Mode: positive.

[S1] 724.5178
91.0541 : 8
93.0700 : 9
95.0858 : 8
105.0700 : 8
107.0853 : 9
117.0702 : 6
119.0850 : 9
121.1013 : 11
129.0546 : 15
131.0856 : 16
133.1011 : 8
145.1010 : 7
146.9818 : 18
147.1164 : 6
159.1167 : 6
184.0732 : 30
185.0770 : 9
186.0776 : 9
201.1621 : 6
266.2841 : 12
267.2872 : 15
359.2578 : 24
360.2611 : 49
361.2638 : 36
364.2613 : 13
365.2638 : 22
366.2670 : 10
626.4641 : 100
Fragments with one fitting formula: 159.1167 C12H15+, 147.1164 C11H15+, 145.1010 C11H13+, 133.1011 C10H13+, 131.0856 C10H11+, 129.0546 C6H9O3+, 121.1013 C9H13+, 119.0850 C9H11+, 117.0702 C9H9+, 107.0853 C8H11+, 105.0700 C8H9+, 95.0858 C7H11+, 93.0700 C7H9+, 91.0541 C7H7+. No confident formula. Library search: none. Elutes at 51.5 min.

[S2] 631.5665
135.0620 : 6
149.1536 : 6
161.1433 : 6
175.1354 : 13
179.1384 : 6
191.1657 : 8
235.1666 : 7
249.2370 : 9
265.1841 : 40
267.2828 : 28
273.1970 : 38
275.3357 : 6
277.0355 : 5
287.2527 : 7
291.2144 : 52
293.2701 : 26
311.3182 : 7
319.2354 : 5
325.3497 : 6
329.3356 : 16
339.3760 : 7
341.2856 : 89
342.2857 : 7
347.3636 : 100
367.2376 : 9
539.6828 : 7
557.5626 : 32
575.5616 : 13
Ion formula C41H75O4+; adduct and structure open. This scan alone may not settle the call. Elutes at 51.6 min.

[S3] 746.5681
184.0314 : 100
387.3061 : 4
437.3505 : 5
464.4213 : 9 C26H59NO3P+
609.6882 : 5
621.5868 : 5
622.6536 : 26
623.7233 : 30
648.6263 : 7
687.0409 : 7
718.6572 : 3
Tentatively the lipid PE 36:1 (C41H80NO8P, [M+H]+). This scan alone may not settle the call. Estimated probability 0.66. Elutes at 51.6 min.

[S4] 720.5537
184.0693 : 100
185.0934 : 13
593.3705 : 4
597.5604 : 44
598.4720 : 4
Tentative composition C39H79NO8P+. Elutes at 51.8 min.

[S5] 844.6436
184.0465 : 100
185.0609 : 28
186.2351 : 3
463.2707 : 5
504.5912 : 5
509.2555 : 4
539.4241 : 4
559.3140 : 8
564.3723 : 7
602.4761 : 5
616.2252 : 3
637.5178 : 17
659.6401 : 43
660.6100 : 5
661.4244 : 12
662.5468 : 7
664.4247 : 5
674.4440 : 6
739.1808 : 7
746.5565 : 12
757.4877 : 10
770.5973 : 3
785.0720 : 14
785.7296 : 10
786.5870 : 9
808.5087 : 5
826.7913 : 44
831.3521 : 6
Tentative composition C47H91NO9P+. This scan alone may not settle the call. Elutes at 51.9 min.

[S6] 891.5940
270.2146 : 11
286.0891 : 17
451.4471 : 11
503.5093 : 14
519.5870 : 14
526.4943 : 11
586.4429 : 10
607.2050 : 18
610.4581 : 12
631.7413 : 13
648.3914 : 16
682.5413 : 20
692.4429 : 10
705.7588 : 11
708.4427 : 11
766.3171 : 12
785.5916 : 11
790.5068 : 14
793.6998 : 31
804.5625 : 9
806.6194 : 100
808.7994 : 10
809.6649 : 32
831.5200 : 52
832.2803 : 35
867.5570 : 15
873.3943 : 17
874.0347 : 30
Tentative composition C47H88O13P+. Another ion of the same compound would help confirm this. Some main peaks are unassigned, so the spectrum may be mixed. Elutes at 52.0 min.

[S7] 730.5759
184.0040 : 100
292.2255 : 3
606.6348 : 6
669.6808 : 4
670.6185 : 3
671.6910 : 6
Tentative composition C41H81NO7P+. This scan alone may not settle the call. Elutes at 52.1 min.

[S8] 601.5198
91.0543 : 9 C7H7+
93.0700 : 26 C7H9+
95.0857 : 100 C7H11+
97.1013 : 29 C7H13+
105.0700 : 8 C8H9+
107.0856 : 24 C8H11+
109.1013 : 62 C8H13+
111.1168 : 16 C8H15+
119.0856 : 9 C9H11+
121.1012 : 50 C9H13+
123.1168 : 36 C9H15+
133.1011 : 16 C10H13+
135.1168 : 45 C10H15+
137.1325 : 16 C10H17+
147.1167 : 11 C11H15+
149.1324 : 27 C11H17+
151.1481 : 10 C11H19+
153.1273 : 10 C10H17O+
161.1323 : 11 C12H17+
163.1480 : 15 C12H19+
165.1637 : 6 C12H21+
175.1480 : 12 C13H19+
177.1635 : 6 C13H21+
245.2263 : 6 C18H29+
247.2418 : 13 C18H31+
263.2367 : 23 C18H31O+
265.2523 : 28 C18H33O+
601.5188 : 99 precursor
Ion C39H69O4+, likely [M+H-H2O]+ of C39H70O5; structure open. Estimated probability 0.84. Elutes at 52.5 min.

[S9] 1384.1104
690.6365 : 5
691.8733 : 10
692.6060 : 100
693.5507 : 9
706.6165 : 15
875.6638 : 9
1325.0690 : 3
Ion formula C76H157N2O14P2+; adduct and structure open. Another ion of the same compound would help confirm this. Some main peaks are unassigned, so the spectrum may be mixed. Elutes at 52.5 min.

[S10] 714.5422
146.9817 : 23 C2H5NaO4P+
184.0730 : 10
509.4925 : 40 C33H65O3+
531.4742 : 11 C33H64NaO3+
655.4667 : 100 C35H69NaO7P+ loss of C3H9N
714.5403 : 28 precursor
Likely the lipid PC O-30:0 (C38H78NO7P, [M+Na]+). Estimated probability 0.89. Elutes at 52.6 min.

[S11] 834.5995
184.0009 : 100 C3H7NO6P+
651.6714 : 8
747.5615 : 12
775.5463 : 12
Tentatively the lipid PC 40:6 (C48H84NO8P, [M+H]+). This scan alone may not settle the call. Estimated probability 0.68. Elutes at 52.7 min.

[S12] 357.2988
95.0091 : 5
109.0482 : 4
115.0390 : 100 C5H7O3+
149.9644 : 5
189.0553 : 5
192.2123 : 5
208.7595 : 5
261.9968 : 4
273.1614 : 5
287.0067 : 12
317.1146 : 6
346.7421 : 5
Tentative composition C21H41O4+. This scan alone may not settle the call. Estimated probability 0.68. Elutes at 53.0 min.

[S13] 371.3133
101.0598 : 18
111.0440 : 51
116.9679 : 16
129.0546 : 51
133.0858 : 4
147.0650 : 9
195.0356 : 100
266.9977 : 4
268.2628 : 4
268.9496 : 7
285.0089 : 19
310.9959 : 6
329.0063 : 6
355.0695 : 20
Fragments with one fitting formula: 129.0546 C6H9O3+, 111.0440 C6H7O2+, 101.0598 C5H9O2+. No confident formula. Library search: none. Elutes at 53.1 min.

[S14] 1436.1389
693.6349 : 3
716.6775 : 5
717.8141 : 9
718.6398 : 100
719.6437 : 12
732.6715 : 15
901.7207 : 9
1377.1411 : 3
Tentative composition C80H161N2O14P2+. Another ion of the same compound would help confirm this. Some main peaks are unassigned, so the spectrum may be mixed. Elutes at 53.1 min.

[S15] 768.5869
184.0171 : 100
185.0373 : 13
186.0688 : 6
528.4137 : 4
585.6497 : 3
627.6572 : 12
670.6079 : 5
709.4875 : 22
Tentative composition C44H83NO7P+. This scan alone may not settle the call. Elutes at 53.2 min.

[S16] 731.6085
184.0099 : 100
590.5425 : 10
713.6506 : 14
Tentative composition C41H84N2O6P+. This scan alone may not settle the call. Elutes at 53.2 min.

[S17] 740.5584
146.9817 : 29 C2H5NaO4P+
184.0731 : 13
535.5082 : 39
557.4897 : 18 C35H66NaO3+
599.5026 : 4
681.4821 : 100 C37H71NaO7P+ loss of C3H9N
740.5551 : 23 precursor
Tentatively the lipid PC O-32:1 (C40H80NO7P, [M+Na]+). Estimated probability 0.55. Elutes at 53.3 min.

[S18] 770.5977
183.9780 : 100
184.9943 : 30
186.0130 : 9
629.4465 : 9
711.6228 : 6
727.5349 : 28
Tentative composition C44H83NO7P+. What was isolated is the M+2 isotope of that ion. Elutes at 53.4 min.

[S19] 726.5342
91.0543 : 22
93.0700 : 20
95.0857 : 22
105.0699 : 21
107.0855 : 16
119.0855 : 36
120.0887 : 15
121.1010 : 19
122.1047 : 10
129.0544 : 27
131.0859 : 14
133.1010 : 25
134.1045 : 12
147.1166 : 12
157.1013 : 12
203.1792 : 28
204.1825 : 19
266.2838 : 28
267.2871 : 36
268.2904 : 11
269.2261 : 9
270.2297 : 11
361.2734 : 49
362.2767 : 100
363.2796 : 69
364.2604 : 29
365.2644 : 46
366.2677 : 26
Fragments with one fitting formula: 157.1013 C12H13+, 147.1166 C11H15+, 133.1010 C10H13+, 131.0859 C10H11+, 129.0544 C6H9O3+, 121.1010 C9H13+, 119.0855 C9H11+, 107.0855 C8H11+, 105.0699 C8H9+, 95.0857 C7H11+, 93.0700 C7H9+, 91.0543 C7H7+. No confident formula. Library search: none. Elutes at 53.6 min.

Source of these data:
Species: Homo sapiens
Mass spectrometer: LTQ Orbitrap Velos
Sample metadata: time: 7 h; method: lipidomics LC-MS/MS, positive mode, C18 column, LTQ Orbitrap Velos; extract: MPLEx chloroform/methanol, organic phase (lipids); treatment: mock infection; material: cultured lung cells, lipid extract; strain: Calu-3
Study: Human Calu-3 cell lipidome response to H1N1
